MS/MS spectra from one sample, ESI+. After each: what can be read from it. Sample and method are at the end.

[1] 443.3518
dominant (50-100%) | 107.0873,173.1327 [C13H17+],175.1114 [C12H15O+],399.3228
major (20-50%) | 119.0857 [C9H11+],121.1013 [C9H13+],133.1014 [C10H13+],135.1167 [C10H15+],145.1030,147.1181,149.1345,157.1022,159.1183,161.0956 [C11H13O+],163.1476 [C12H19+],173.0966 [C12H13O+],175.1483 [C13H19+],191.1077,213.1612,269.1889 [C19H25O+],285.1858 [C19H25O2+],443.3485 [precursor]
Result: Composition C29H47O3+; not identified further. RT = 5.7 min

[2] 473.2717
dominant (50-100%) | 275.1103 [C16H19O2S+],473.2691 [precursor]
major (20-50%) | 149.0969 [C10H13O+]
minor (5-20%) | 95.0866,119.0847 [C9H11+],135.0808 [C9H11O+],137.0961 [C9H13O+],159.0831 [C8H15OS+],159.1168 [C12H15+],173.1336,175.1122 [C12H15O+],177.0919,177.1300 [C9H21OS+],179.1030,183.1164 [C14H15+],187.1464,189.1305 [C10H21OS+],199.1143 [C11H19OS+],231.1346,297.1841 [C20H25O2+],455.2504,471.2610
Result: Ion formula probably C28H41O4S+. RT = 4.8 min

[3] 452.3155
dominant (50-100%) | 188.1070 [C12H14NO+]
major (20-50%) | 232.0971 [C13H14NO3+]
minor (5-20%) | 189.1098,202.1226 [C13H16NO+]
trace (0-5%) | 233.1018
Result: Ion formula probably C29H42NO3+. RT = 6.1 min

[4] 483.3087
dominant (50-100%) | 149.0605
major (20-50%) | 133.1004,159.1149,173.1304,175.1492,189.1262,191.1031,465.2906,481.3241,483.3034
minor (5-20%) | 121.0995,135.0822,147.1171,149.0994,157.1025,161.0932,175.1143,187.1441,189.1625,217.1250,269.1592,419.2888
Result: Low-mass fragments fit 147.1171 C11H15+, 133.1004 C10H13+. RT = 5.9 min

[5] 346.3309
dominant (50-100%) | 310.3096 [C20H40NO+ (2 H2O lost)]
major (20-50%) | 298.3123,328.3228
minor (5-20%) | 95.0876,135.1171 [C10H15+],280.2994 [C19H38N+ (CH6O3 lost)],282.3163 [C19H40N+ (CH2O2 + H2O lost)],284.2999,292.3007 [C20H38N+ (3 H2O lost)],293.3000,294.2885,299.3104,311.3151,329.3232,346.3339 [precursor]
trace (0-5%) | 97.1023,119.0868,204.1778,312.3137
Result: Composition C20H44NO3+; not identified further. This scan alone may not settle the call. RT = 6.1 min

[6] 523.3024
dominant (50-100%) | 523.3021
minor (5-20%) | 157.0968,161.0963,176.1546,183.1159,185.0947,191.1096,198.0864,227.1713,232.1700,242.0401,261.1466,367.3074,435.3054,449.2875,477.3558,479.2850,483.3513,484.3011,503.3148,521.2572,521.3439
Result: Ion formula probably C30H44NaO6+. This scan alone may not settle the call. RT = 5.8 min

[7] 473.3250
dominant (50-100%) | 121.1013 [C9H13+],149.0964 [C10H13O+],161.1326 [C12H17+],175.1480 [C13H19+],189.1637 [C14H21+],203.1806,471.3475
major (20-50%) | 109.1021,123.0803 [C8H11O+],123.1179,135.1161 [C10H15+],145.1017 [C11H13+],147.1159 [C11H15+],149.1301,175.0751 [C11H11O2+],175.1137,177.1629 [C13H21+],187.1090,199.1506,253.1585 [C18H21O+],455.3152 [C29H43O4+ (H2O lost)],473.3232 [precursor]
Result: Likely formula C29H44O5 ([M+H]+, ion C29H45O5+). RT = 5.9 min

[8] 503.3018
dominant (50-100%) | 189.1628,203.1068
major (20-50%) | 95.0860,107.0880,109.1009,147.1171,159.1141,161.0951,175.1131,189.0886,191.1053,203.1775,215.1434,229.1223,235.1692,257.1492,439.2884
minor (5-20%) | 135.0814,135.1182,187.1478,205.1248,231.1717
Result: Ion formula probably C29H43O7+. This scan alone may not settle the call. RT = 5.4 min

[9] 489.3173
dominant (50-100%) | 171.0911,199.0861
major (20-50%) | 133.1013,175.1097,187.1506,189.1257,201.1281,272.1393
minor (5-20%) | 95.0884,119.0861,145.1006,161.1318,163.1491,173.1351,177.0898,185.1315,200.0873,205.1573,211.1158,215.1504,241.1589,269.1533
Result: Ion formula probably C29H45O6+. This scan alone may not settle the call. RT = 4.8 min

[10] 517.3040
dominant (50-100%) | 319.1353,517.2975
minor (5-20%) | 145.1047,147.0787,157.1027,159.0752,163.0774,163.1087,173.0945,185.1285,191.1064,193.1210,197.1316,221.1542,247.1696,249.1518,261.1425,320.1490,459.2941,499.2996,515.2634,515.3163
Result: Unknown. RT = 5.0 min

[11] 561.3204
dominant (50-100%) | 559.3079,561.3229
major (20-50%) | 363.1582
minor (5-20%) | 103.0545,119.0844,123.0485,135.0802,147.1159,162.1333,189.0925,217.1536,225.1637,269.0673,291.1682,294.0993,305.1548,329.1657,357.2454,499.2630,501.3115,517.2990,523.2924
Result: Low-mass fragments fit 147.1159 C11H15+, 103.0545 C8H7+. RT = 4.9 min

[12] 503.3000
dominant (50-100%) | 189.0909 [C12H13O2+],189.1642 [C14H21+],203.1074 [C13H15O2+],203.1788 [C15H23+]
major (20-50%) | 95.0860 [C7H11+],121.1014 [C9H13+],147.1177 [C11H15+],163.1483 [C12H19+],175.1091,191.1060 [C12H15O2+],229.1233 [C15H17O2+],235.1705,439.2837 [C28H39O4+ (CH2O2 + H2O lost)],501.3271
minor (5-20%) | 109.1024,119.0859 [C9H11+],133.1015 [C10H13+],161.1324 [C12H17+],175.1486 [C13H19+],177.1249,411.2945,440.2901 [C28H40O4+•]
Result: Ion formula probably C29H43O7+. RT = 4.9 min

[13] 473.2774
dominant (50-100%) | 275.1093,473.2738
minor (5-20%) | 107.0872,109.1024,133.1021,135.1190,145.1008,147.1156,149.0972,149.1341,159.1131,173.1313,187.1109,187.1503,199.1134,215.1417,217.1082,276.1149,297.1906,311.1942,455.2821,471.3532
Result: Low-mass fragments fit 145.1008 C11H13+. RT = 4.9 min

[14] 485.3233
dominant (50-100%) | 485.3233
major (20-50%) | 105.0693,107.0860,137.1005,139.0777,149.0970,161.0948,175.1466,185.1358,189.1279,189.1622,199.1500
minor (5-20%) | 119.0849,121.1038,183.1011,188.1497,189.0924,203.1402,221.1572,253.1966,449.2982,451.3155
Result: Composition C30H45O5+; not identified further. This scan alone may not settle the call. RT = 5.5 min

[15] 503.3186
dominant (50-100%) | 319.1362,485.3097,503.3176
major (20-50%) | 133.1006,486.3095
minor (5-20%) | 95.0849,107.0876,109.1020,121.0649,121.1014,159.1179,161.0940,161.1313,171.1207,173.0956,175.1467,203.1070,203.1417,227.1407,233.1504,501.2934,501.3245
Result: Mass differences fit H2O to 485.3097. Low-mass fragments fit 133.1006 C10H13+, 121.1014 C9H13+, 121.0649 C8H9O+, 95.0849 C7H11+. RT = 5.0 min

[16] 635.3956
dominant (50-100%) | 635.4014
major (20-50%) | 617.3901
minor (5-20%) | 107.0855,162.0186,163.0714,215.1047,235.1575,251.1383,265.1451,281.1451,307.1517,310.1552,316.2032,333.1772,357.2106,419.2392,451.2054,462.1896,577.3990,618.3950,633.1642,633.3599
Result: Low-mass fragments fit 107.0855 C8H11+. RT = 5.1 min

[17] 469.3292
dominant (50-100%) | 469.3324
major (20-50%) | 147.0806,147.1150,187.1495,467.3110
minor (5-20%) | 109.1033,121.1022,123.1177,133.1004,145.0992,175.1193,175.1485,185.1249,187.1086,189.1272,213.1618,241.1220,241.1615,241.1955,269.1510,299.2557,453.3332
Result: Composition C30H45O4+; not identified further. This scan alone may not settle the call. RT = 5.7 min

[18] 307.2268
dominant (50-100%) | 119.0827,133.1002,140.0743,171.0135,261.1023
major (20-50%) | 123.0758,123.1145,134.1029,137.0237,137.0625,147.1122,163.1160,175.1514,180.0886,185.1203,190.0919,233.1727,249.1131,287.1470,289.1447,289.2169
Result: Likely formula C19H30O3 ([M+H]+, ion C19H31O3+). RT = 6.1 min

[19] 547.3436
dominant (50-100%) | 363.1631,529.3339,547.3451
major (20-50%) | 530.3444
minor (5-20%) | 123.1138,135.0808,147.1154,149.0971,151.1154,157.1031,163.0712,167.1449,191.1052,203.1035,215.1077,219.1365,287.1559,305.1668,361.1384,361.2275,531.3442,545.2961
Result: Mass differences fit H2O to 529.3339. Low-mass fragments fit 135.0808 C9H11O+. RT = 5.0 min

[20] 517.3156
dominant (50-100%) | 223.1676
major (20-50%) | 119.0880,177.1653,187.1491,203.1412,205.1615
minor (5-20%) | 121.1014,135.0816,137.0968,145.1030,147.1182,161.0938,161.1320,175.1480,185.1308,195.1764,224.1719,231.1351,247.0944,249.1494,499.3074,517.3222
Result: Ion formula probably C30H45O7+. This scan alone may not settle the call. RT = 5.0 min

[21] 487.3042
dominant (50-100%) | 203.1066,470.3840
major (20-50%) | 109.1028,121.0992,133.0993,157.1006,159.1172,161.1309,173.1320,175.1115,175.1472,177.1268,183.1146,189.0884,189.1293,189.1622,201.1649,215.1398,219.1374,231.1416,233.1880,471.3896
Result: Ion formula probably C29H43O6+. RT = 5.1 min

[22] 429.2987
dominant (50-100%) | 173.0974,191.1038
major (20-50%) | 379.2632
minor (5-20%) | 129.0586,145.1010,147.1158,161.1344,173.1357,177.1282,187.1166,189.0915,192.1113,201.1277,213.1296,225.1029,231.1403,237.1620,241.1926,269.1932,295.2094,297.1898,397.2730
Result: Mass differences fit CH4O to 397.2730. Low-mass fragments fit 145.1010 C11H13+. RT = 5.7 min

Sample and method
Organism or sample type: Atta texana
Mass spectrometer: maXis
Sample: method: C18 reversed phase LC, maXis Q-TOF, ESI positive; setting: trash location TB; material: ant trash material; extract: dichloromethane-methanol (2:1)
Data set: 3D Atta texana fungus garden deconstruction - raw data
